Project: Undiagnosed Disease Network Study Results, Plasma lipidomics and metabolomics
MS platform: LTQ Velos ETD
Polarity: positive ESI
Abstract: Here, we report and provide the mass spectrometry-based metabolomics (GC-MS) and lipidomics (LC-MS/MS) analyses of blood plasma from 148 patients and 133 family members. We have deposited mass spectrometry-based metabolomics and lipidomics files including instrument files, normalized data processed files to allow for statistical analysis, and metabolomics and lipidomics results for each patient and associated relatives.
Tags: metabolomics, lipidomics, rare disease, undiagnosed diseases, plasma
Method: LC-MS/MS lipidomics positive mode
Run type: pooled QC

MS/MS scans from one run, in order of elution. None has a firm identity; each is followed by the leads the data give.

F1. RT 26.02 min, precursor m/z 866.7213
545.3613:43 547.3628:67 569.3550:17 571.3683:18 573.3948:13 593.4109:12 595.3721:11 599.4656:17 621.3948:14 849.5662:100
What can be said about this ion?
Best ion formula, uncertain: C55H96NO6+. Much of the strong signal is not assigned to this ion.

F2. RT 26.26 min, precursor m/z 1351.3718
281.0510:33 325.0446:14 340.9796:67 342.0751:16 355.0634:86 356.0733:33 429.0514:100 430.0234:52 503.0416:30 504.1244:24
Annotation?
Reads as siloxane background ion. This scan alone may not settle the call.

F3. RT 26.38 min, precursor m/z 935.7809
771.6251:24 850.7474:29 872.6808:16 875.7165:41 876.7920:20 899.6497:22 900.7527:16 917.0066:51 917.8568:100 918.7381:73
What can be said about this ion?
Best ion formula, uncertain: C59H103N2O6+. This ion alone may not settle the call.

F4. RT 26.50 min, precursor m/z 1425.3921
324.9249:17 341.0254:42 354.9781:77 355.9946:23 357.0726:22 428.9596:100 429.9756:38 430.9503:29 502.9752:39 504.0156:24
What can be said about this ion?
Reads as siloxane background ion. This scan alone may not settle the call.

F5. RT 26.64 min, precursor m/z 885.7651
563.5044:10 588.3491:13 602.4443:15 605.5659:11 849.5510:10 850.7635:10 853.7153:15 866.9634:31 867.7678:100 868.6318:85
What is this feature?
Best ion formula, uncertain: C55H101N2O6+. This ion alone may not settle the call.

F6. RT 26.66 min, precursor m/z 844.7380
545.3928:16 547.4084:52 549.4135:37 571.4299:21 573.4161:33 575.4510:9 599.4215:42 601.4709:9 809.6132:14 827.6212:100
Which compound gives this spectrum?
Best ion formula, uncertain: C53H98NO6+. Much of the strong signal is not assigned to this ion.

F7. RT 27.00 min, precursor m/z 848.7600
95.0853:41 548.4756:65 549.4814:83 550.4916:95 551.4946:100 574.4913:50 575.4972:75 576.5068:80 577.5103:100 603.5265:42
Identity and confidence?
The ion is C53H100NO6+. The selected precursor is its M+2 isotope peak.

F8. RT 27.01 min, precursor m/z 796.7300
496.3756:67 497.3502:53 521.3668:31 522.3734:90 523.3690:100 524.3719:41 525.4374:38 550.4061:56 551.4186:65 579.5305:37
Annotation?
Best ion formula, uncertain: C49H96NO6+. The selected precursor is its M+2 isotope peak.

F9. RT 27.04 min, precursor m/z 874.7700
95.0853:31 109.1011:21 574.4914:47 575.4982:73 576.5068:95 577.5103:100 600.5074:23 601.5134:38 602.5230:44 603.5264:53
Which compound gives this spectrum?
By mass alone: 109.1011 C8H13+, 95.0853 C7H11+.

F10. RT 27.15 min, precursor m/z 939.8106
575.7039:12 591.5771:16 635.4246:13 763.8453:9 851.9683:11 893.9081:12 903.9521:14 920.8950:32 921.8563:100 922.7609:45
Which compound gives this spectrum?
Best ion formula, uncertain: C59H107N2O6+. This ion alone may not settle the call.

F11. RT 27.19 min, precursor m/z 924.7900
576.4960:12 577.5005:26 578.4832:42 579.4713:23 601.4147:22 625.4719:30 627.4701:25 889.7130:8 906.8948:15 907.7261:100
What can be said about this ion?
The ion is C59H104NO6+. The selected precursor is its M+2 isotope peak.

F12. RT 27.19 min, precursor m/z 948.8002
339.2344:6 601.5244:47[C42H67NO+•] 603.4752:100[C41H63O3+] 625.4697:10[C39H63NO5+•] 627.4771:17 649.4690:27[C41H63NO5+•] 651.4852:6 675.4789:5 931.7152:50
Which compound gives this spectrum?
The ion is C61H106NO6+. Likely class: Glycerolipids. This scan alone may not settle the call.

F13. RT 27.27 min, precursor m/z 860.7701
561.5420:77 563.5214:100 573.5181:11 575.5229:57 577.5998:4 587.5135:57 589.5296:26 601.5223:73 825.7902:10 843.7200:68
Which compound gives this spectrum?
The ion is C54H102NO6+.

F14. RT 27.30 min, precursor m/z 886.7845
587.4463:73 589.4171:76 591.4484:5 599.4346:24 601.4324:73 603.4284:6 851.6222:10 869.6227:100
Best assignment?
Best ion formula, uncertain: C56H104NO6+. This scan alone may not settle the call. Much of the strong signal is not assigned to this ion.

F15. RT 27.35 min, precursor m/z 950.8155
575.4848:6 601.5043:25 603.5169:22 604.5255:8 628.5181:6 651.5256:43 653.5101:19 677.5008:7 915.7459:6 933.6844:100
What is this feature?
Best ion formula, uncertain: C61H108NO6+.

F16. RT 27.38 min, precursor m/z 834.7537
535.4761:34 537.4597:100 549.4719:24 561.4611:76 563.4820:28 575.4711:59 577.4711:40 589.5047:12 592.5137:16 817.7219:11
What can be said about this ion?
The ion is C52H100NO6+. This scan alone may not settle the call. Much of the strong signal is not assigned to this ion.

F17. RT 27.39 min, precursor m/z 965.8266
600.6517:10 806.4129:9 877.7827:12 880.7725:25[C57H102NO5+ (loss of C4H7NO)] 904.7616:10 905.7583:14[C59H101O6+ (loss of C2H8N2)] 929.7883:19 946.9808:41 947.8138:100[C61H107N2O5+ (loss of H2O)] 948.6704:55
What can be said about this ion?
Best ion formula, uncertain: C61H109N2O6+. This ion alone may not settle the call.

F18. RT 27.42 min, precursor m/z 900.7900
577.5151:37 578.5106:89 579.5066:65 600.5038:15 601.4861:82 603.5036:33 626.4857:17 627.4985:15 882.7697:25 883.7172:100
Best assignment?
The ion is C57H104NO6+. The selected precursor is its M+2 isotope peak.

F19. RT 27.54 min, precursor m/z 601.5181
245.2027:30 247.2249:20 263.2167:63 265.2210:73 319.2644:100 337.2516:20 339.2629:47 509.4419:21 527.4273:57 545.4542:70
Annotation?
Best ion formula, uncertain: C39H69O4+. Much of the strong signal is not assigned to this ion.

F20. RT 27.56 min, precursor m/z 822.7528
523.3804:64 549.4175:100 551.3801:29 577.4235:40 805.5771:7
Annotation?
Best ion formula, uncertain: C51H100NO6+. This scan alone may not settle the call. Much of the strong signal is not assigned to this ion.

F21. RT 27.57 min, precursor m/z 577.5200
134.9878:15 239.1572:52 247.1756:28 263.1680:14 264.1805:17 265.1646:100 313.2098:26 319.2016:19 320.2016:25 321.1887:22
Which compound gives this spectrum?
The ion is C37H69O4+. This scan alone may not settle the call. Much of the strong signal is not assigned to this ion.

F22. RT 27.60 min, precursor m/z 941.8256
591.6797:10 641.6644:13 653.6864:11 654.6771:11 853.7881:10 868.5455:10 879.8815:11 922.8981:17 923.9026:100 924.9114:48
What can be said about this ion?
Best ion formula, uncertain: C59H109N2O6+. This ion alone may not settle the call.

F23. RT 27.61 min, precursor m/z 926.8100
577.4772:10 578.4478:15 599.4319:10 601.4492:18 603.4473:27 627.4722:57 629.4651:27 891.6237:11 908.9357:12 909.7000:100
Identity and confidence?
The ion is C59H106NO6+. The selected precursor is its M+2 isotope peak.

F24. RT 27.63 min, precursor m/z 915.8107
592.5087:40[C37H68O5+•] 593.5392:43 594.4551:43 600.5168:36 601.5580:34[C40H73O3+] 628.5389:52 880.7482:33 896.9899:55 897.8062:83[C57H105N2O5+ (loss of H2O)] 898.8105:100[C57H106N2O5+•]
What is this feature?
Best ion formula, uncertain: C57H107N2O6+. This ion alone may not settle the call.

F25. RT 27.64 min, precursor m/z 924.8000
313.2109:5 577.4853:100 579.4767:18[C39H63O3+] 603.5109:29 605.5294:7[C42H69O2+] 623.4606:9 625.4868:16 627.4880:5 651.4849:15 907.6910:48
What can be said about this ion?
The ion is C59H106NO6+. This scan alone may not settle the call.

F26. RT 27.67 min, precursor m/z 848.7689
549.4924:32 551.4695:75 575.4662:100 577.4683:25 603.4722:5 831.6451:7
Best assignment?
Best ion formula, uncertain: C53H102NO6+.

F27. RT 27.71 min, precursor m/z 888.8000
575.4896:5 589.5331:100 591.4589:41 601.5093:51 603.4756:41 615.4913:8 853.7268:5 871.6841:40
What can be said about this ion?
Best ion formula, uncertain: C56H106NO6+.

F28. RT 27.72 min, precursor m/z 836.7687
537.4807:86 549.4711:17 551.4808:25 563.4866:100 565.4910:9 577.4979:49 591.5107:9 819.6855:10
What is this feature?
The ion is C52H102NO6+. This scan alone may not settle the call. Much of the strong signal is not assigned to this ion.

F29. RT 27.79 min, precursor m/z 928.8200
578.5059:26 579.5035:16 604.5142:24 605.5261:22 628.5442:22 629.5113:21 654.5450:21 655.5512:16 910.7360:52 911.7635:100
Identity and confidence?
Best ion formula, uncertain: C59H108NO6+. The selected precursor is its M+2 isotope peak.

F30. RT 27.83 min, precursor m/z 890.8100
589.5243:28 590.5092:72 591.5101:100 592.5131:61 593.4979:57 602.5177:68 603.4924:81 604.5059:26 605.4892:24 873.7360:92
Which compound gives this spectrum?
Best ion formula, uncertain: C56H106NO6+. The selected precursor is its M+2 isotope peak.
